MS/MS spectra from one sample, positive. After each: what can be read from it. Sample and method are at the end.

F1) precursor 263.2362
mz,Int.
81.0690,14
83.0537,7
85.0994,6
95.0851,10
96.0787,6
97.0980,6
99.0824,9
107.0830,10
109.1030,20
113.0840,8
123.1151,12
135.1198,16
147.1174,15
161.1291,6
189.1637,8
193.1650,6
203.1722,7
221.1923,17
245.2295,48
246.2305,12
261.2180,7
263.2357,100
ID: Composition C18H31O+; not identified further. Observed at 455 s.

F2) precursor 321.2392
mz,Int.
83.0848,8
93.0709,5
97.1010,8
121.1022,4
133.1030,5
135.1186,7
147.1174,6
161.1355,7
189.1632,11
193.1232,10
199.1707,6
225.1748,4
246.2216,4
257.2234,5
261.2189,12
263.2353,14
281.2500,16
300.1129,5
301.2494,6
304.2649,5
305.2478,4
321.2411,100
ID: Precursor loses C2H4O2 to 261.2189, CH2O2 + H2O to 257.2234. Low-mass fragments fit 97.1010 C7H13+, 83.0848 C6H11+. Formula: undetermined. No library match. Observed at 455 s.

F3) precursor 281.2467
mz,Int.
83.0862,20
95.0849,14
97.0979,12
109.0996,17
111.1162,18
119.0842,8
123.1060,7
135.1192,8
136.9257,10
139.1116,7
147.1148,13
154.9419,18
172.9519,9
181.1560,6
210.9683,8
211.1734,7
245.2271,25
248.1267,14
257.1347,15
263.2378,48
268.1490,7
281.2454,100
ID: Composition C18H33O2+; not identified further. Observed at 446 s.

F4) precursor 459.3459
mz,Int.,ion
95.0872,10,
119.0847,13,C9H11+
133.1015,10,C10H13+
135.1167,13,C10H15+
149.1325,19,C11H17+
163.1494,12,
175.1490,11,
177.1630,43,C13H21+
187.1460,12,
189.1633,14,C14H21+
201.1632,21,C15H21+
203.1779,17,C15H23+
215.1772,12,
219.1694,12,
247.1657,15,
265.1803,11,
292.3006,33,
423.3258,19,C29H43O2+ (loss of 2 H2O)
439.3570,10,
441.3361,100,C29H45O3+ (loss of H2O)
442.3379,25,
457.3682,48,
ID: Likely formula C29H46O4 ([M+H]+, ion C29H47O4+). This scan alone may not settle the call. Confidence 0.78. Observed at 460 s.

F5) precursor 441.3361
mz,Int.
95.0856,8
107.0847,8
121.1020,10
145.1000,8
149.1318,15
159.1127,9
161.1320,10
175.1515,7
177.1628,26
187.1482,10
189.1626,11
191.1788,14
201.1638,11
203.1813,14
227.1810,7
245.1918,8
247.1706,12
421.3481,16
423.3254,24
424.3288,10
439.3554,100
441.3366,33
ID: Composition C29H45O3+; not identified further. Observed at 460 s.

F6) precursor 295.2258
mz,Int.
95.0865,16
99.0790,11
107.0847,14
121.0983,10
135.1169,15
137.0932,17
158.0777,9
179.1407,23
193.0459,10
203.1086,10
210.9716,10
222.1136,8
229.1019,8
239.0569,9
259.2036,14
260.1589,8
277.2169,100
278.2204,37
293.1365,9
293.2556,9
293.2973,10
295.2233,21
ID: Composition C18H31O3+; not identified further. Observed at 449 s.

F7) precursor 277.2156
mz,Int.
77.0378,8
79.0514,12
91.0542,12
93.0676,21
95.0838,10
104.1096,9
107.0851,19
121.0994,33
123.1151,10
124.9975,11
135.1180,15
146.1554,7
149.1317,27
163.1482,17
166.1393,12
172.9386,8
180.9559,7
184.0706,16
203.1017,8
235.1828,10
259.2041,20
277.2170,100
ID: Precursor loses H2O to 259.2041. Low-mass fragments fit 163.1482 C12H19+, 149.1317 C11H17+, 107.0851 C8H11+, 91.0542 C7H7+, 77.0378 C6H5+. Formula: undetermined. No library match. Observed at 451 s.

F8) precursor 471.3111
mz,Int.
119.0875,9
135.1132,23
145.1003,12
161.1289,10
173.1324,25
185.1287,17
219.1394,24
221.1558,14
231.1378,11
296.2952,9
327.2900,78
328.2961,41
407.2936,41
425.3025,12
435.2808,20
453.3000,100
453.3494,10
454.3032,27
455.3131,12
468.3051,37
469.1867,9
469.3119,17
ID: Likely formula C29H42O5 ([M+H]+, ion C29H43O5+). Observed at 447 s.

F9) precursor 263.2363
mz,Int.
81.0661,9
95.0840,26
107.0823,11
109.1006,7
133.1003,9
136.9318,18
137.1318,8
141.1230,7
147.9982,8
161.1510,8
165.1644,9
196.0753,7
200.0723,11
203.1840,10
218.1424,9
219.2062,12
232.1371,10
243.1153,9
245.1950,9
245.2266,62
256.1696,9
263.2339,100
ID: Low-mass fragments fit 137.1318 C10H17+, 133.1003 C10H13+, 109.1006 C8H13+. Formula: undetermined. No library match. Observed at 456 s.

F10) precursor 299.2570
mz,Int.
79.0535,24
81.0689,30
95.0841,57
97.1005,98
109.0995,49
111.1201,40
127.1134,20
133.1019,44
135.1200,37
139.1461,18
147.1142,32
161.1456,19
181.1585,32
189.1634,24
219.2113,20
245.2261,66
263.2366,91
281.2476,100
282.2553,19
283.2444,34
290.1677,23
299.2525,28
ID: Composition C18H35O3+; not identified further. Possibly formed in the source. Observed at 447 s.

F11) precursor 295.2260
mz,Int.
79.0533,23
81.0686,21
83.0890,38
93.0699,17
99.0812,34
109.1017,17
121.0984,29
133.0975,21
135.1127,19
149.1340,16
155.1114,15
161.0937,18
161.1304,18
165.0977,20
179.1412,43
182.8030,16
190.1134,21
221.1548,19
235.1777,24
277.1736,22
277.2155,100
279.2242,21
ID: Composition C18H31O3+; not identified further. Some main peaks are unassigned, so the spectrum may be mixed. Observed at 447 s.

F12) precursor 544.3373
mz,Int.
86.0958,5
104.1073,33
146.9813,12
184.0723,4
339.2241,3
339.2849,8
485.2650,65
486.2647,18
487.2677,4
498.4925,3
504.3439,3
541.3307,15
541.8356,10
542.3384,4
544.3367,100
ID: Composition C26H52NNaO7P+; not identified further. Observed at 449 s.

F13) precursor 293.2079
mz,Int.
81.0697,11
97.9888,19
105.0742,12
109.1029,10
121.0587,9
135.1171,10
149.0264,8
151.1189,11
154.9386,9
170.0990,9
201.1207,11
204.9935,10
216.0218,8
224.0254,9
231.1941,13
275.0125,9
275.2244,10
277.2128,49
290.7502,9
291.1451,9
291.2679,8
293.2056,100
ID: Low-mass fragments fit 81.0697 C6H9+. Formula: undetermined. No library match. Observed at 461 s.

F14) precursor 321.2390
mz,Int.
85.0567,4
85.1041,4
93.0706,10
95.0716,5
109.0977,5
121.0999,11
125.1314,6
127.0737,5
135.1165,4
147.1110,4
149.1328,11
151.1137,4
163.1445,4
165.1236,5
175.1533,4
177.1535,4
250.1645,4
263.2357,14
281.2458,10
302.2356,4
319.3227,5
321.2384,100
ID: Ion formula probably C18H34NaO3+. Observed at 456 s.

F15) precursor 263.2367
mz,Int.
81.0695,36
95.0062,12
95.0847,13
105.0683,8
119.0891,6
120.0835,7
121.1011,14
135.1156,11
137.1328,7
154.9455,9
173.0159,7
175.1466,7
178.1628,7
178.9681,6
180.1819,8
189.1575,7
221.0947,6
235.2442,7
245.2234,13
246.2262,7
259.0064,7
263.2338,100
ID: Low-mass fragments fit 135.1156 C10H15+, 121.1011 C9H13+, 95.0847 C7H11+, 81.0695 C6H9+. Formula: undetermined. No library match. Observed at 445 s.

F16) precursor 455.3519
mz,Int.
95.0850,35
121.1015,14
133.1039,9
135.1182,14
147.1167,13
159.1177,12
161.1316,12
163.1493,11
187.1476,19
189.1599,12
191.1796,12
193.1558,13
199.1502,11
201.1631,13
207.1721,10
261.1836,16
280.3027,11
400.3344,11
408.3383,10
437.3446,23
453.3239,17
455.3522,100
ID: Composition C30H47O3+; not identified further. Observed at 464 s.

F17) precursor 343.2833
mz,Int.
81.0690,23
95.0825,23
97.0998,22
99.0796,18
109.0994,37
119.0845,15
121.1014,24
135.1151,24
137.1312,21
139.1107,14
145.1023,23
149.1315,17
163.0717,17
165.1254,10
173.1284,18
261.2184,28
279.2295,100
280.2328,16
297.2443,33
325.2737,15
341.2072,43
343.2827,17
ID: Composition C20H39O4+; not identified further. Another ion of the same compound would help confirm this. Observed at 456 s.

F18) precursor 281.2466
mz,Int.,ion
81.0694,18,C6H9+
83.0852,35,C6H11+ (loss of C12H22O2)
95.0843,24,C7H11+ (loss of C11H22O2)
97.1009,63,C7H13+ (loss of C11H20O2)
109.1003,21,C8H13+ (loss of C10H20O2)
111.1163,36,C8H15+ (loss of C10H18O2)
123.1161,19,C9H15+ (loss of C9H18O2)
125.1315,28,C9H17+ (loss of C9H16O2)
133.0997,15,C10H13+ (loss of C8H20O2)
139.1482,17,C10H19+ (loss of C8H14O2)
147.1160,15,C11H15+ (loss of C7H18O2)
149.1309,15,
161.1326,17,
165.1271,17,C11H17O+ (loss of C7H16O)
179.1421,24,C12H19O+ (loss of C6H14O)
193.1589,15,C13H21O+ (loss of C5H12O)
207.1737,13,C14H23O+ (loss of C4H10O)
245.2256,61,C18H29+ (loss of 2 H2O)
246.2271,12,
263.2357,100,C18H31O+ (loss of H2O)
264.2372,24,
281.2466,51,precursor
ID: Likely formula C18H32O2 ([M+H]+, ion C18H33O2+). Confidence 0.84. Observed at 455 s.

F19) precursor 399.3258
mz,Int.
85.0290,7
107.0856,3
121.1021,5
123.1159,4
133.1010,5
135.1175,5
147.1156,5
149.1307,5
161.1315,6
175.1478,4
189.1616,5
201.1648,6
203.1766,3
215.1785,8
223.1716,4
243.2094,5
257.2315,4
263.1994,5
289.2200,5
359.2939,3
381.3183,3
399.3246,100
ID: Composition C27H43O2+; not identified further. This scan alone may not settle the call. Observed at 464 s.

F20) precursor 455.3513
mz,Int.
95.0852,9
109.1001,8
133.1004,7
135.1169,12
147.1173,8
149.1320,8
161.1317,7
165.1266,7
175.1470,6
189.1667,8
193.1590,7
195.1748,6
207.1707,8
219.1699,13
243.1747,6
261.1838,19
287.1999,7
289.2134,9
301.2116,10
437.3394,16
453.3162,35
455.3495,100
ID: Likely formula C30H46O3 ([M+H]+, ion C30H47O3+). Observed at 462 s.

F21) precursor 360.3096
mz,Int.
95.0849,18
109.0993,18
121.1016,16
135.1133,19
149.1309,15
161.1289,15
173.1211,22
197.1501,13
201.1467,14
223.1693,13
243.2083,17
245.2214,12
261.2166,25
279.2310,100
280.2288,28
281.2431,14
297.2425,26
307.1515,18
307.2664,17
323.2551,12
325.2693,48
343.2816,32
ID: Ion formula probably C20H42NO4+. Another ion of the same compound would help confirm this. Observed at 455 s.

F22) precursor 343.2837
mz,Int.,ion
79.0550,12,
81.0702,35,C6H9+
95.0860,49,C7H11+
97.1011,11,C7H13+
109.1001,32,C8H13+
119.0840,12,
121.0998,15,C9H13+
123.1154,24,C9H15+
133.1003,11,C10H13+
135.1165,15,C10H15+
147.1154,15,C11H15+ (loss of C9H24O4)
155.1071,10,
163.1466,12,C12H19+ (loss of C8H20O4)
173.1184,19,
243.2114,28,
261.2202,52,C18H29O+ (loss of C2H10O3)
279.2318,100,C18H31O2+ (loss of C2H8O2)
280.2323,15,
297.2413,33,C18H33O3+ (loss of C2H6O)
298.2400,14,
325.2797,13,
343.2824,19,precursor
ID: Likely formula C20H38O4 ([M+H]+, ion C20H39O4+). Class: Fatty Acyls. Confidence 0.80. Observed at 454 s.

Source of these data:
Sample origin: Mus musculus
MS platform: Bruker impact HD (Q-TOF)
Preparation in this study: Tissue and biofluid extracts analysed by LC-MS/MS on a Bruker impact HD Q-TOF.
This injection: time: embryonic day 17.5; treatment: saline (vehicle control); material: feces
Title: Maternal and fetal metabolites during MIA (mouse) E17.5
Tags: Microbiome, pregnancy, fetomaternal
